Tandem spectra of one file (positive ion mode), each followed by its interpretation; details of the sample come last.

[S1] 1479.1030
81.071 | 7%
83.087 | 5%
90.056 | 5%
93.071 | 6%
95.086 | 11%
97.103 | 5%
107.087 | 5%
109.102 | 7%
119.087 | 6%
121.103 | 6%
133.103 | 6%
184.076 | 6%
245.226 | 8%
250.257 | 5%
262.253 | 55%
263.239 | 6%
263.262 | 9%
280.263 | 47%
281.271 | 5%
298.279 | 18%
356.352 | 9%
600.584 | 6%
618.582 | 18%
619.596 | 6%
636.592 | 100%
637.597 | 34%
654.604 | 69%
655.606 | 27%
Small ions: 109.102 C8H13+, 95.086 C7H11+. Retention 6.0 min.

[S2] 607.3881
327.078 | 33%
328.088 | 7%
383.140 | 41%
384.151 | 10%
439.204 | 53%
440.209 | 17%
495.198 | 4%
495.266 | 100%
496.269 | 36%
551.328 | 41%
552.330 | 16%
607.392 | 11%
Likely formula C38H55O4P ([M+H]+, ion C38H56O4P+). Class: Organic phosphoric acids and derivatives. (p = 0.85). Retention 6.0 min.
Fragment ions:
  m/z 327.078 C18H16O4P+
  m/z 383.140 C22H24O4P+
  m/z 384.151 C22H25O4P+•
  m/z 439.204 C26H32O4P+ (loss of C12H24)
  m/z 495.266 C30H40O4P+ (loss of C8H16)
  m/z 551.328 C34H48O4P+ (loss of C4H8)
  m/z 607.392 C38H56O4P+ (precursor)
Structure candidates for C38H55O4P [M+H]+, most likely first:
  0.20 CC(C)(C)c1ccc(OP(=O)(Oc2ccc(C(C)(C)C)cc2C(C)(C)C)Oc2ccc(C(C)(C)C)cc2C(C)(C)C)cc1 (in silico)
  0.80 something else

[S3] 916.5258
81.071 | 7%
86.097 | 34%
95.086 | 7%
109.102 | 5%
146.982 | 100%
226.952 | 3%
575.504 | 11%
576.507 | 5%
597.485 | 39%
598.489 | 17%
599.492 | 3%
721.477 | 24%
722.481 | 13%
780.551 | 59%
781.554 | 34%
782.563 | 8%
Small ions: 95.086 C7H11+, 86.097 C5H12N+, 81.071 C6H9+. Retention 7.8 min.

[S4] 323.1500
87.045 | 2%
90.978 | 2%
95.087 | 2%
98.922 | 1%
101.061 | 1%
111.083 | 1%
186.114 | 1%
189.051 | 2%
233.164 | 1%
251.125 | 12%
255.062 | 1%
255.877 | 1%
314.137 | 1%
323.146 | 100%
Small ions: 101.061 C5H9O2+, 95.087 C7H11+. Retention 7.5 min.

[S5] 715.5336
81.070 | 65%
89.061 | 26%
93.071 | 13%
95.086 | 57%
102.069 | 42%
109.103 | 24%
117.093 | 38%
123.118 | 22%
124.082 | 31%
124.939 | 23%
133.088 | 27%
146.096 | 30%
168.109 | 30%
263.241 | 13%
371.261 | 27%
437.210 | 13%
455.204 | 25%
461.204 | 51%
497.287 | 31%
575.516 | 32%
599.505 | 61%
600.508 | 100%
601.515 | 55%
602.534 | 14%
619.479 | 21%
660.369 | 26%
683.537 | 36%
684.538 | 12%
Small ions: 123.118 C9H15+, 95.086 C7H11+, 81.070 C6H9+. Retention 6.7 min.

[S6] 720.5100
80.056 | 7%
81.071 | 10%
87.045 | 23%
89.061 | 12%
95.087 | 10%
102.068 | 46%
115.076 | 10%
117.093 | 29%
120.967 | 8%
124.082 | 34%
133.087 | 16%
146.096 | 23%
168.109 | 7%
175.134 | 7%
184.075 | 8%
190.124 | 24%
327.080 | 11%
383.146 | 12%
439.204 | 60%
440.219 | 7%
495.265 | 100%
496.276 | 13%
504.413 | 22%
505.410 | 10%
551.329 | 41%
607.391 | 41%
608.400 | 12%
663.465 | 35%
Small ions: 133.087 C6H13O3+, 115.076 C6H11O2+, 95.087 C7H11+, 81.071 C6H9+. Retention 6.0 min.

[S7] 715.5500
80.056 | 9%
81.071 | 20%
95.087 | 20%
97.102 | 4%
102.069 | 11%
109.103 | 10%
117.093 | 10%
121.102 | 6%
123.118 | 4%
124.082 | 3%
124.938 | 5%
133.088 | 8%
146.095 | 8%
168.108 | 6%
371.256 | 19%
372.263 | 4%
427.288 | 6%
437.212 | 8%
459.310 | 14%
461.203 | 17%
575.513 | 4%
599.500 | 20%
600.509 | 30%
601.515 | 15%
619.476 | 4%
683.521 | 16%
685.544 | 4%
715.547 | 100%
Precursor loses CH2O to 685.544. Small ions: 121.102 C9H13+, 97.102 C7H13+, 81.071 C6H9+. Retention 6.8 min.

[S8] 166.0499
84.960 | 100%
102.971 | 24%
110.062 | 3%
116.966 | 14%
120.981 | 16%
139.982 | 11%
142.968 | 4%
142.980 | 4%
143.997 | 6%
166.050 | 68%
Likely metal adduct ion. (p = 0.65). Retention 9.0 min.

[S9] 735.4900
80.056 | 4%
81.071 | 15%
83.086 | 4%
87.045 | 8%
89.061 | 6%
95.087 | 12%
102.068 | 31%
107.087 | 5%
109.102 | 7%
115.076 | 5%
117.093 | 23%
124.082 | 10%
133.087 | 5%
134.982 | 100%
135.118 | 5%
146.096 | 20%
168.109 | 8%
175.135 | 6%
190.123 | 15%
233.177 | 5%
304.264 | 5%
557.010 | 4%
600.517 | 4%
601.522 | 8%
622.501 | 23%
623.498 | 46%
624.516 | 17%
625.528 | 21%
Ion formula probably C40H73NaO8P+. This ion alone may not settle the call. Retention 6.5 min.

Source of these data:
Acquired on: Q-Exactive
Study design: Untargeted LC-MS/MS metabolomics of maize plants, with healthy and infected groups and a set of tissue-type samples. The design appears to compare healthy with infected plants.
Method: Q-Exactive LC-MS/MS
Run type: blank
Dataset: 3D-Maize I
Keywords: Maize, Metabolomics, LC-MS/MS
Repository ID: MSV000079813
